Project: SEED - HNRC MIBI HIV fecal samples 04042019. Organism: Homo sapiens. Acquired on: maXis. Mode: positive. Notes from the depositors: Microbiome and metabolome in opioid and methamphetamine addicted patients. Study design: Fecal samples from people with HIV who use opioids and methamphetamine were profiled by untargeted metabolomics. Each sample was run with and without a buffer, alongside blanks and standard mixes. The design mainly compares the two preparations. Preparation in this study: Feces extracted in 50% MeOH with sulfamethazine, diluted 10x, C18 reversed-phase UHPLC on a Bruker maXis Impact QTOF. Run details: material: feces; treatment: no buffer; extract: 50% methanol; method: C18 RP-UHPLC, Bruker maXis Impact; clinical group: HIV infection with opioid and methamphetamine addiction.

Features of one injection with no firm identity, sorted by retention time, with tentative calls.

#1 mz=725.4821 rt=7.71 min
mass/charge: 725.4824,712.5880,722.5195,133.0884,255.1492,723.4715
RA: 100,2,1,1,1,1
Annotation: Ion formula probably C38H70NaO11+. Another ion of the same compound would help confirm this.

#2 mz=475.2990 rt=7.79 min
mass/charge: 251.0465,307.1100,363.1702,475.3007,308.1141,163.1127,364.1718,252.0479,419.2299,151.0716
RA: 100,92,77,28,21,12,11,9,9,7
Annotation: Likely formula C28H43O4P ([M+H]+, ion C28H44O4P+). Likely class: Organic phosphoric acids and derivatives. Confidence 0.90.
Peak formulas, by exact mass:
475.3007 C28H44O4P+ (precursor)
363.1702 C20H28O4P+ (C8H16 lost)
251.0465 C12H12O4P+
Structure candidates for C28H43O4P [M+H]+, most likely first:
bis(2,4-ditert-butylphenyl) hydrogen phosphate, CC(C)(C)c1ccc(OP(=O)(O)Oc2ccc(C(C)(C)C)cc2C(C)(C)C)c(C(C)(C)C)c1 (30%)
bis(2,6-ditert-butylphenyl) hydrogen phosphate, CC(C)(C)c1cccc(C(C)(C)C)c1OP(=O)(O)Oc1c(C(C)(C)C)cccc1C(C)(C)C (7%)
CC(C)(C)CC(C)(C)c1ccc(OP(=O)(O)Oc2ccc(C(C)(C)CC(C)(C)C)cc2)cc1 (4%)
bis(3,5-ditert-butylphenyl) hydrogen phosphate, CC(C)(C)c1cc(OP(=O)(O)Oc2cc(C(C)(C)C)cc(C(C)(C)C)c2)cc(C(C)(C)C)c1 (3%)
not listed (56%)

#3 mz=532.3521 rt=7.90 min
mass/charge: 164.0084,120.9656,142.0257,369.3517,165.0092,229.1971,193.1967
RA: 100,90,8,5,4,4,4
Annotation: Tentatively CC(C)CCCC(C)C1CCC2C3CC=C4CC(OP(=O)(O)OCCN)CCC4(C)C3CCC12C or a related isomer (C29H52NO4P, [M+Na]+). Likely class: Steroids and steroid derivatives. Confidence 0.65.
Peak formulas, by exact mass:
369.3517 C27H45+ (C2H7NNaO4P lost)
164.0084 C2H8NNaO4P+
Structure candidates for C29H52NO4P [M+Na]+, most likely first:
CC(C)CCCC(C)C1CCC2C3CC=C4CC(OP(=O)(O)OCCN)CCC4(C)C3CCC12C (25%)
not listed (75%)

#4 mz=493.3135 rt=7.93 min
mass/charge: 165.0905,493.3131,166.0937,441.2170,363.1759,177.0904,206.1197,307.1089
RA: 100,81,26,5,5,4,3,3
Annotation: [M+Na]+ of C26H46O7; best candidate, uncertain: CC(C)(C)CC(C)(C)c1ccc(OCCOCCOCCOCCOCCOCCO)cc1. Likely class: Benzene and substituted derivatives. Another ion of the same compound would help confirm this. Confidence 0.62.
Peak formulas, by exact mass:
493.3131 C26H46NaO7+ (precursor)
363.1759 C18H28NaO6+ (C8H18O lost)
165.0905 C10H13O2+

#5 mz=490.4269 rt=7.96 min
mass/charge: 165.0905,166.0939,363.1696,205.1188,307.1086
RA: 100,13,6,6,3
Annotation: Ion formula probably C31H56NO3+. A better scan would help confirm this. Confidence 0.81.
Peak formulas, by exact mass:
165.0905 C10H13O2+
Structure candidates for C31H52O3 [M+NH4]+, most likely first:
alpha-TOCHOPHERYL ACETATE, CC(=O)Oc1c(C)c(C)c2c(c1C)CCC(C)(CCCC(C)CCCC(C)CCCC(C)C)O2 (13%)
not listed (87%)

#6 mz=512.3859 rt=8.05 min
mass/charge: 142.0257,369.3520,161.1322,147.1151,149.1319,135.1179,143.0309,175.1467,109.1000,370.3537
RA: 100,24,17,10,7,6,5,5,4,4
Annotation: Likely formula C29H54NO4P ([M+H]+, ion C29H55NO4P+). Likely class: Steroids and steroid derivatives. Confidence 0.79.
Peak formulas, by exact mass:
175.1467 C13H19+
161.1322 C12H17+
149.1319 C11H17+
142.0257 C2H9NO4P+
109.1000 C8H13+
Structure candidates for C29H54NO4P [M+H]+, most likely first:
CC(C)CCCC(C)C1CCC2C3CCC4CC(OP(=O)(O)OCCN)CCC4(C)C3CCC12C (in silico) (16%)
not listed (84%)

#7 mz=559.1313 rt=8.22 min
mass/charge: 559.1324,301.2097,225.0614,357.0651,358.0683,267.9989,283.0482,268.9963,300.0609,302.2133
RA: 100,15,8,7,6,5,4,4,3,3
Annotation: Likely siloxane background ion. A better scan would help confirm this. Confidence 0.93.

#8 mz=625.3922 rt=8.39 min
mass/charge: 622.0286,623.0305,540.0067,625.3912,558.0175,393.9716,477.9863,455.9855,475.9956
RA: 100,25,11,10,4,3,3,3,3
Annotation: Ion formula probably C34H57O10+. This spectrum alone may not be enough to confirm it. Some main peaks are unassigned, so the spectrum may be mixed.

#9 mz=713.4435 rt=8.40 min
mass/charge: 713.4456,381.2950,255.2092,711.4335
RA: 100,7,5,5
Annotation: Likely formula C36H66O12 ([M+Na]+, ion C36H66NaO12+). Another ion of the same compound would help confirm this. Confidence 0.80.
Peak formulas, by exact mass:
713.4456 C36H66NaO12+ (precursor)
381.2950 C21H42NaO4+
255.2092 C19H27+

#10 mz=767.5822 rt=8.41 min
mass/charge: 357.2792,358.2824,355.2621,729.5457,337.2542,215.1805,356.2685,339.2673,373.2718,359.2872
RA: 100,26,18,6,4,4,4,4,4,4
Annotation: The ion is C48H79O7+.

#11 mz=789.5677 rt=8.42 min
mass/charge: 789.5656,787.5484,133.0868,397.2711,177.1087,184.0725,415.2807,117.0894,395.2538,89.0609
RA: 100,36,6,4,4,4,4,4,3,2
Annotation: Ion formula probably C48H78NaO7+.

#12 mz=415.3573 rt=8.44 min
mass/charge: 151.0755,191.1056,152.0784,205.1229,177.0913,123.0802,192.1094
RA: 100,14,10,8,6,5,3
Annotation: Likely formula C28H46O2 ([M+H]+, ion C28H47O2+). Likely class: Prenol lipids. Confidence 0.70.
Peak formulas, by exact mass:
191.1056 C12H15O2+
177.0913 C11H13O2+
151.0755 C9H11O2+
123.0802 C8H11O+
Structure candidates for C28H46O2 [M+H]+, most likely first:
CC(C)=CCCC(C)CCCC(C)CCCC1(C)CCc2cc(O)c(C)c(C)c2O1 (28%)
CC(C)=CCCC(C)CCCC(C)CCCC1(C)CCc2c(C)c(O)cc(C)c2O1 (13%)
not listed (59%)

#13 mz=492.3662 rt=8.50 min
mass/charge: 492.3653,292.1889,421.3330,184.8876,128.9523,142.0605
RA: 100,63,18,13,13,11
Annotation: Ion formula probably C27H51NNaO5+. A better scan would help confirm this.

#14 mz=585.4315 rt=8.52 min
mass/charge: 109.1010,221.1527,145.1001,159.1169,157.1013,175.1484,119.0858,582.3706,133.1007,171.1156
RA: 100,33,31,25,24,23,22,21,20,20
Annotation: Likely formula C40H56O3 ([M+H]+, ion C40H57O3+). Likely class: Prenol lipids. Confidence 0.81.
Peak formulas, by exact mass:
221.1527 C14H21O2+
175.1484 C13H19+
171.1156 C13H15+
159.1169 C12H15+
157.1013 C12H13+
145.1001 C11H13+
133.1007 C10H13+
119.0858 C9H11+
109.1010 C8H13+
Structure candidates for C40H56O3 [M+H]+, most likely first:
Antheraxanthin, CC(C=CC=C(C)C=CC1=C(C)CC(O)CC1(C)C)=CC=CC=C(C)C=CC=C(C)C=CC12OC1(C)CC(O)CC2(C)C (24%)
capsanthin, CC(C=CC=C(C)C=CC(=O)C1(C)CC(O)CC1(C)C)=CC=CC=C(C)C=CC=C(C)C=CC1=C(C)CC(O)CC1(C)C (21%)
CC(=O)CCCC(C)(C)C(=O)C=CC(C)=CC=CC(C)=CC=CC=C(C)C=CC=C(C)C=CC12OC1(C)CCCC2(C)C (4%)
not listed (51%)

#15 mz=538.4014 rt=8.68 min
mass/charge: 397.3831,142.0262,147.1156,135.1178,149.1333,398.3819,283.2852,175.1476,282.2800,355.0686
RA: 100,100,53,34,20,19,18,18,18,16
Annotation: [M+H]+ of C31H56NO4P, probably CCC(CCC(C)C1CCC2C3CC=C4CC(OP(=O)(O)OCCN)CCC4(C)C3CCC12C)C(C)C. Likely class: Steroids and steroid derivatives. Confidence 0.72.
Peak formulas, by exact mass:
397.3831 C29H49+ (C2H8NO4P lost)
175.1476 C13H19+
147.1156 C11H15+
142.0262 C2H9NO4P+
Structure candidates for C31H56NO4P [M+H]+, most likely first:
CCC(CCC(C)C1CCC2C3CC=C4CC(OP(=O)(O)OCCN)CCC4(C)C3CCC12C)C(C)C (72%)
not listed (28%)

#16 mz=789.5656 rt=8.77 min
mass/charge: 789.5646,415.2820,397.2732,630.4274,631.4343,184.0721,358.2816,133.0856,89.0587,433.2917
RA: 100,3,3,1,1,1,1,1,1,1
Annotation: Likely formula C48H78O7 ([M+Na]+, ion C48H78NaO7+). Likely class: Steroids and steroid derivatives. A better scan would help confirm this. Confidence 0.74.
Peak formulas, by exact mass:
789.5646 C48H78NaO7+ (precursor)
433.2917 C24H42NaO5+
397.2732 C26H37O3+
184.0721 C9H12O4+•
Structure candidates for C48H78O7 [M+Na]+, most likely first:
CC(CCC(=O)O)C1CCC2C3C(O)CC4CC(OC(=O)CCC(C)C5CCC6C7CCC8CC(O)CCC8(C)C7CC(O)C56C)CCC4(C)C3CCC12C (21%)
CC(CCC(=O)OC1CCC2(C)C(C1)CC(O)C1C2CCC2(C)C(C(C)CCC(=O)O)CCC12)C1CCC2C3C(O)CC4CC(O)CCC4(C)C3CCC12C (9%)
CC(CCC(=O)OC1CC2CC(O)CCC2(C)C2CCC3(C)C(C(C)CCC(=O)O)CCC3C12)C1CCC2C3C(O)CC4CC(O)CCC4(C)C3CCC12C (5%)
CC(CCC(=O)OC(=O)CCC(C)C1CCC2C3C(O)CC4CC(O)CCC4(C)C3CCC12C)C1CCC2C3C(O)CC4CC(O)CCC4(C)C3CCC12C (3%)
CC(CCC(=O)OC1CCC2(C)C(CCC3C2CC(O)C2(C)C(C(C)CCC(=O)O)CCC32)C1)C1CCC2C3CCC4CC(O)CCC4(C)C3CC(O)C12C (3%)
not listed (59%)

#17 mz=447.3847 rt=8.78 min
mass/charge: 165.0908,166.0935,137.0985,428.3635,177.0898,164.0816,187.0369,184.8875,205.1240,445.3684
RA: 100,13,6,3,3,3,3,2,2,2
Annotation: Tentatively Cc1c(C)c2c(c(C)c1O)CCC(C)(CCCC(C)CC(O)CC(C)CCCC(C)C)O2 or a related isomer (C29H50O3, [M+H]+). Likely class: Prenol lipids. Confidence 0.52.
Peak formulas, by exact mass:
165.0908 C10H13O2+
Structure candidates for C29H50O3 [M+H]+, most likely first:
13-hydroxy-alpha-tocopherol, Cc1c(C)c2c(c(C)c1O)CCC(C)(CCCC(C)CCCC(C)CCCC(C)CO)O2 (30%)
Cc1c(C)c2c(c(C)c1O)CCC(C)(CCCC(C)CC(O)CC(C)CCCC(C)C)O2 (11%)
Cc1c(C)c2c(c(C)c1O)CCC(C)(CCCC(C)CCCC(C)CCCC(C)(C)O)O2 (6%)
Tocopherylquinone, CC1=C(C)C(=O)C(CCC(C)(O)CCCC(C)CCCC(C)CCCC(C)C)=C(C)C1=O (3%)
not listed (50%)

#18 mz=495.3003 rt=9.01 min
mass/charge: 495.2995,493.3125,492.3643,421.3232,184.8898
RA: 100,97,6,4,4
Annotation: Ion formula probably C33H39N2O2+. A better scan would help confirm this.

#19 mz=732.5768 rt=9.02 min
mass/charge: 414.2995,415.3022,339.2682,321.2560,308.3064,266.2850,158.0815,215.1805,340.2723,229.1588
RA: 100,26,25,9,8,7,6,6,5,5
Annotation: Likely formula C44H77NO7 ([M+H]+, ion C44H78NO7+). Confidence 0.85.
Peak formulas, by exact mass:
414.2995 C26H40NO3+
339.2682 C24H35O+
321.2560 C24H33+
229.1588 C16H21O+
158.0815 C7H12NO3+
Structure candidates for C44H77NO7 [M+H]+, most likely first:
CCCCCCC(O)CCCCCCCCCCC(=O)OC1CCC2(C)C(CCC3C2CC(O)C2(C)C(C(C)CCC(=O)NCC(=O)O)CCC32)C1 (in silico) (16%)
not listed (84%)

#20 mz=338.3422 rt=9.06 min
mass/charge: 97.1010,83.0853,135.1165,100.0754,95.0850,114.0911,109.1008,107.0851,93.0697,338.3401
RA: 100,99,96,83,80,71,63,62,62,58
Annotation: Likely formula C22H43NO ([M+H]+, ion C22H44NO+). Likely class: Fatty Acyls. Confidence 0.96.
Peak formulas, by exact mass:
338.3401 C22H44NO+ (precursor)
135.1165 C10H15+
114.0911 C6H12NO+
109.1008 C8H13+
107.0851 C8H11+
100.0754 C5H10NO+
97.1010 C7H13+
95.0850 C7H11+
93.0697 C7H9+
83.0853 C6H11+

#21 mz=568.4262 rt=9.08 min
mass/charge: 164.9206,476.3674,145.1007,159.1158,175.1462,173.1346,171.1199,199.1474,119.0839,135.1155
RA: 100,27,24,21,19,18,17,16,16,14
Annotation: Fragments with one fitting formula: 159.1158 C12H15+, 145.1007 C11H13+.

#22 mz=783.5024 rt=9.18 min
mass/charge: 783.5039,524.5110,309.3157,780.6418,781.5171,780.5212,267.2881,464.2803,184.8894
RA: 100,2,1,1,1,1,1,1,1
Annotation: Ion formula probably C44H72NaO10+.

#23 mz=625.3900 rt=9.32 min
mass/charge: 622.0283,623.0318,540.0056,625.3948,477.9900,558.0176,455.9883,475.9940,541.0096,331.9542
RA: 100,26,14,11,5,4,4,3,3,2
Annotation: Ion formula probably C32H58NaO10+. Another ion of the same compound would help confirm this. Some main peaks are unassigned, so the spectrum may be mixed.

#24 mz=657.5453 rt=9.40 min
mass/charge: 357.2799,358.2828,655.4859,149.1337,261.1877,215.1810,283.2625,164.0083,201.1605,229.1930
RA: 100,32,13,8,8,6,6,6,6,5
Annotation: Ion formula probably C42H73O5+. A better scan would help confirm this.

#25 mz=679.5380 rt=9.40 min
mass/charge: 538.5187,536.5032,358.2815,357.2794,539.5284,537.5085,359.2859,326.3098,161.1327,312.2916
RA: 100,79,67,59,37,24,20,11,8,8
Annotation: Probably PE-Cer 34:0;O3, C36H75N2O7P, as [M+H]+. Confidence 0.89.
Peak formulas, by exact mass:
538.5187 C34H68NO3+ (C2H8NO4P lost)
536.5032 C34H66NO3+ (C2H10NO4P lost)
161.1327 C12H17+

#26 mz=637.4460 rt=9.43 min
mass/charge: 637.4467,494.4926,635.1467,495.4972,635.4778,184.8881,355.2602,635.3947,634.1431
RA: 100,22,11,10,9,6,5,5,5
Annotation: Ion formula probably C40H61O6+.

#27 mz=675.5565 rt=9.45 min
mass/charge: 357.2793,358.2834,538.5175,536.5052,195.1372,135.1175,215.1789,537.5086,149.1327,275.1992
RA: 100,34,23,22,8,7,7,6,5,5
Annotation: Ion formula probably C42H75O6+. A better scan would help confirm this.

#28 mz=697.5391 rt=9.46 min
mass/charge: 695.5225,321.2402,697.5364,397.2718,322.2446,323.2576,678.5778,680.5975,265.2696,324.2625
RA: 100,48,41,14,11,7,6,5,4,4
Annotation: Ion formula probably C42H74NaO6+.

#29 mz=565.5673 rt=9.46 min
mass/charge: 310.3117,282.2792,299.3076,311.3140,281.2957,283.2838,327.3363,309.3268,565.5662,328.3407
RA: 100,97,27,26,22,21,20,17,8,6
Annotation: Ion formula probably C36H73N2O2+. This spectrum alone may not be enough to confirm it.

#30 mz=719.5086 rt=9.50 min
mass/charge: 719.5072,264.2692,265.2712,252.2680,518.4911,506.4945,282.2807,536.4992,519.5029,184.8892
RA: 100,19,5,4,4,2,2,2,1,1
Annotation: Ion formula probably C40H72NaO9+. Another ion of the same compound would help confirm this.
